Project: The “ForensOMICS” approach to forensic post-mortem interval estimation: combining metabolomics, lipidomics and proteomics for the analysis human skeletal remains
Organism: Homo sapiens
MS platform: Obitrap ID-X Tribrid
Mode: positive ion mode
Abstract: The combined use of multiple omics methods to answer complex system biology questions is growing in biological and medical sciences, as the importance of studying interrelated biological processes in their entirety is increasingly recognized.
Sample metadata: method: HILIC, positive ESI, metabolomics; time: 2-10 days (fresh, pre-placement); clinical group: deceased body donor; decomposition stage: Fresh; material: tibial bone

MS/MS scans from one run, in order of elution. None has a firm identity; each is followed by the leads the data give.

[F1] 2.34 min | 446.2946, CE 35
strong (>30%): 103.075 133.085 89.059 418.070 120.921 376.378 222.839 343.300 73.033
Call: Likely nonaethylene glycol monomethyl ether, COCCOCCOCCOCCOCCOCCOCCOCCOCCO (C19H40O10, [M+NH4]+). Estimated probability 0.70.
Possible structures for C19H40O10 [M+NH4]+ (probability): nonaethylene glycol monomethyl ether, COCCOCCOCCOCCOCCOCCOCCOCCOCCO: 0.70; other: 0.30
Peak assignments: 89.059 = C4H9O2+; 103.075 = C5H11O2+; 133.085 = C6H13O3+

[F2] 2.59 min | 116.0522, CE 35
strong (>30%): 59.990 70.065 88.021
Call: C5H10NS+; most likely C5H9NS as [M+H]+. No structure assigned. Estimated probability 0.86.
Possible structures for C5H9NS [M+H]+ (probability): Butyl isothiocyanate, CCCCN=C=S: 0.22; butyl thiocyanate, CCCCSC#N: 0.03; other: 0.75
Peak assignments: 59.990 = CH2NS+ loss of C4H8; 70.065 = C4H8N+ loss of CH2S; 88.021 = C3H6NS+ loss of C2H4

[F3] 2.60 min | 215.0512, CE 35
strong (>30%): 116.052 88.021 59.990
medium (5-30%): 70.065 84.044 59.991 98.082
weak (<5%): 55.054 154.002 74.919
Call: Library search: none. Candidate ion formulas, none certain: C5H15N2O3S2+, score 0.81. If right, neutral C5H14N2O3S2, [M+H]+. If C5H15N2O3S2+: fragment formulas: 116.052 C5H10NS+, 88.021 C3H6NS+, 84.044 C4H6NO+, 70.065 C4H8N+, 59.990 CH2NS+, 55.054 C4H7+.
